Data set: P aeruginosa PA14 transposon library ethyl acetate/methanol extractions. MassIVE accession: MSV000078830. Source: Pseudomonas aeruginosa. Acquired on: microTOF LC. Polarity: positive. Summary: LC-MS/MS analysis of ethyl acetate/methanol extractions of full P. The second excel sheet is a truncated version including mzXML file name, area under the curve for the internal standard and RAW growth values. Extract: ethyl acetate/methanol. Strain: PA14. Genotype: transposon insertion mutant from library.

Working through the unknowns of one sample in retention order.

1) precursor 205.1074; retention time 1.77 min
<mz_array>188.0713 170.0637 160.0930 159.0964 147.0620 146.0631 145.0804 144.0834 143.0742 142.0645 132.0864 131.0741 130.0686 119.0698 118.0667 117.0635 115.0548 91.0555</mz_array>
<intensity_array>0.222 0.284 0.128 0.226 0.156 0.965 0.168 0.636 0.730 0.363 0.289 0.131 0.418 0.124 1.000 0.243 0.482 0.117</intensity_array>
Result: Reads as calcium adduct ion (CaC6H19N3O2+). Estimated probability 0.71.

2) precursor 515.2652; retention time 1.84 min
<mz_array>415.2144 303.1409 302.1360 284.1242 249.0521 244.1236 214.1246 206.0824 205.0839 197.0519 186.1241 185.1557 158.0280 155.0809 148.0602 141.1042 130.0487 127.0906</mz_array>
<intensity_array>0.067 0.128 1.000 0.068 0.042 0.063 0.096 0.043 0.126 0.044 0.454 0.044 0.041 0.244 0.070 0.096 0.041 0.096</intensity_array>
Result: Ion formula probably C27H39N4O4S+. Estimated probability 0.58.
Ranked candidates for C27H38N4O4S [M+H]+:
- 15% Cc1ncsc1-c1ccc(CNC(=O)C2CCCN2C(=O)C(NC(=O)OC(C)(C)C)C(C)(C)C)cc1
- 85% none of these
Peak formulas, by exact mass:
- 148.0602 C5H10NO4+
- 155.0809 C7H11N2O2+
- 158.0280 C6H8NO2S+
- 185.1557 C11H21O2+
- 186.1241 C8H16N3O2+
- 249.0521 C16H9O3+
- 284.1242 C16H18N3S+
- 302.1360 C17H20NO4+

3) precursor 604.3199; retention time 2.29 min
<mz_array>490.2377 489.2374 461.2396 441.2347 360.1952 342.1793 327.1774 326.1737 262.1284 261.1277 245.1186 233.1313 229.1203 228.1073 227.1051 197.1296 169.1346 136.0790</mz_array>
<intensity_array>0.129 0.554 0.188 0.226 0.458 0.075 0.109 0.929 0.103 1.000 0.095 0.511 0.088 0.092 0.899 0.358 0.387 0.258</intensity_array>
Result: [M+H]+ of C29H42N6O8; probably CC(C)C(N)C(=O)N1CCCC1C(=O)NC(Cc1ccc(O)cc1)C(=O)N1CCCC1C(=O)NC(CCC(N)=O)C(=O)O or a near isomer. Likely class: Polypeptides. The selected precursor is its M+1 isotope peak. Estimated probability 0.72.

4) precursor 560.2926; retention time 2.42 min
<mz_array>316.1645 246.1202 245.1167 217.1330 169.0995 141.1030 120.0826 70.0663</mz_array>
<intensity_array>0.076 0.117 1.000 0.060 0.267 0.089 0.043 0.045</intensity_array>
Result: Ion C24H42N5O10+, likely [M+H]+ of C24H41N5O10; structure open. Likely class: Polypeptides. A better scan would help confirm this. Estimated probability 0.84.
Ranked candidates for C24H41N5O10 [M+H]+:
- 10% CCC(C)C(NC(=O)C(CCC(=O)O)NC(=O)C(N)C(C)O)C(=O)N1CCCC1C(=O)NC(C(=O)O)C(C)O (in silico)
- 6% CC(C)CC(NC(=O)C(CCC(=O)O)NC(=O)C(N)C(C)O)C(=O)N1CCCC1C(=O)NC(C(=O)O)C(C)O (in silico)
- 84% none of these
Peak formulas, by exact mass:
- 70.0663 C4H8N+
- 120.0826 C8H10N+
- 141.1030 C7H13N2O+
- 169.0995 C13H13+
- 217.1330 C13H17N2O+
- 245.1167 C15H17O3+
- 316.1645 C12H22N5O5+

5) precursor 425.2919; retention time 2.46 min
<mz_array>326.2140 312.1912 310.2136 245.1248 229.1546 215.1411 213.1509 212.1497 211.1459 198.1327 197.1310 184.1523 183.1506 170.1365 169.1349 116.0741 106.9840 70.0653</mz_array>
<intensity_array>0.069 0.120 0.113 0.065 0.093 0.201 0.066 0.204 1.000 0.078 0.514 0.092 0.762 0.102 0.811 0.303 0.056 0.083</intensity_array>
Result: Ion formula probably C24H41O6+. The call may need more than this one scan. Much of the strong signal is not assigned to this ion.

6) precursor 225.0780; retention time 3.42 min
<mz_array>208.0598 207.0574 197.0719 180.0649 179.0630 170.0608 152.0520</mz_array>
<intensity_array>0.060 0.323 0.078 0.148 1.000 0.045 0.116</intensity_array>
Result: Ion formula probably C12H9N4O+. Much of the strong signal is not assigned to this ion.

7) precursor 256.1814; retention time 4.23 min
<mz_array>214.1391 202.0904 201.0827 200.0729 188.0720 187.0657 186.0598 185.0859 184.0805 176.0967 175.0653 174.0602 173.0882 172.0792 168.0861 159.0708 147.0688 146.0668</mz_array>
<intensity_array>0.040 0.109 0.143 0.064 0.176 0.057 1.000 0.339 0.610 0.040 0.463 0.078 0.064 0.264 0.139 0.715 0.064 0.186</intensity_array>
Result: Reads as calcium adduct ion (CaC12H28N2O+). A better scan would help confirm this. Estimated probability 0.71.

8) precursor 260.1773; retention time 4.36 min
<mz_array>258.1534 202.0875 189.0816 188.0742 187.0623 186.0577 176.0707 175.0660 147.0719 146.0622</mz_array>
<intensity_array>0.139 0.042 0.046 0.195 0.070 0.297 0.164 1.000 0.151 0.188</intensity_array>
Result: Reads as calcium adduct ion (CaC11H28N2O2+). Estimated probability 0.64.

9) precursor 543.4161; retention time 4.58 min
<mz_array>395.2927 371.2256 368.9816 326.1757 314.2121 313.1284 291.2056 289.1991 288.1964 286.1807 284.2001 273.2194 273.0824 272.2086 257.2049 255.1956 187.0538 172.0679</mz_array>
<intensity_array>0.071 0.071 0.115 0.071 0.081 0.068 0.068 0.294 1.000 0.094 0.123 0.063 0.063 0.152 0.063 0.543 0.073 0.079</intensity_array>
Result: Ion formula probably C33H55N2O4+. Estimated probability 0.54.
Peak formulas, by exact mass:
- 255.1956 C15H27O3+
- 284.2001 C19H26NO+
- 286.1807 C18H24NO2+
- 288.1964 C18H26NO2+
- 314.2121 C20H28NO2+
- 371.2256 C23H31O4+

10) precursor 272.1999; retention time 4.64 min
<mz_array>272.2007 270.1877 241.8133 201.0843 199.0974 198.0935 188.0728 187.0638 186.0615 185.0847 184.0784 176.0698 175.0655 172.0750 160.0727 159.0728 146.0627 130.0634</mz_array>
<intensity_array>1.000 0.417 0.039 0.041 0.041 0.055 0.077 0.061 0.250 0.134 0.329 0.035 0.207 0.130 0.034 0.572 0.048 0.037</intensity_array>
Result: Ion C18H26NO+, likely [M+H]+ of C18H25NO; structure open.

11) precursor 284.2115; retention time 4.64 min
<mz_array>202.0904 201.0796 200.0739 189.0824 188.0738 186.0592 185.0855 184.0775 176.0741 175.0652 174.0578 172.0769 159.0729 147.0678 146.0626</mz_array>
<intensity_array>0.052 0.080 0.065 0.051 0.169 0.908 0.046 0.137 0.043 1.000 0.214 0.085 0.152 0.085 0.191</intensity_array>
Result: Reads as calcium adduct ion (CaC14H32N2O+). A better scan would help confirm this. Estimated probability 0.82.

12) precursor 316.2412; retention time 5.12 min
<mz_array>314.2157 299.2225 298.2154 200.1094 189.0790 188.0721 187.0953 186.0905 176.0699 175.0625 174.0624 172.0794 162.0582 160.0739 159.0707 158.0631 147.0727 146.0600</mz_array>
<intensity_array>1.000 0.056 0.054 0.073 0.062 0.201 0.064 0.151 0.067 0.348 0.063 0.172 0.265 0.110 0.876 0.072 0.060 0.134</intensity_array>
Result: Reads as magnesium adduct ion (MgC16H33N2ONa+). Estimated probability 0.55.

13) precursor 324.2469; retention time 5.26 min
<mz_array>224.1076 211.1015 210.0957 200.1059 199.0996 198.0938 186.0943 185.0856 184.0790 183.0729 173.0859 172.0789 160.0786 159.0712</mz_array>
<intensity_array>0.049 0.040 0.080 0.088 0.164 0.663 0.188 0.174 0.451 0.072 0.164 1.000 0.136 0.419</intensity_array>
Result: Reads as calcium adduct ion (CaC17H36N2O+). Estimated probability 0.70.

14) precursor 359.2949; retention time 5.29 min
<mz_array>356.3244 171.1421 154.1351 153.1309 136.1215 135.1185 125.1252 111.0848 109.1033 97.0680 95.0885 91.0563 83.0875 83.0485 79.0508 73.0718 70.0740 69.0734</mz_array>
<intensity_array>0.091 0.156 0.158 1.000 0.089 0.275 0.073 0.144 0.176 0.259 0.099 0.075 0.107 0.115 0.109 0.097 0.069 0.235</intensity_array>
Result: Ion formula probably C24H39O2+. Much of the strong signal is not assigned to this ion.

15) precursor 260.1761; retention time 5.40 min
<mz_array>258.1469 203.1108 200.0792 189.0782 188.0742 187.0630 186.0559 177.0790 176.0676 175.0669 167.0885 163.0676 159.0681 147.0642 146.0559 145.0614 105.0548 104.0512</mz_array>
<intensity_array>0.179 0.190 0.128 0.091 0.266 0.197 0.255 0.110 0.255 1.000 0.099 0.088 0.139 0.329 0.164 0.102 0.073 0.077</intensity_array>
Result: Reads as calcium adduct ion (CaC11H28N2O2+). Estimated probability 0.64.

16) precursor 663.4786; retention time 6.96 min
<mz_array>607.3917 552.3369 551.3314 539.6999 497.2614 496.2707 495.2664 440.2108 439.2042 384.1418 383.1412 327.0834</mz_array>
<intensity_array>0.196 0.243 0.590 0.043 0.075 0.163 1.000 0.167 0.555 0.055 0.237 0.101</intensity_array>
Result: Ion formula probably C37H68NaO8+. The call may need more than this one scan. Much of the strong signal is not assigned to this ion.
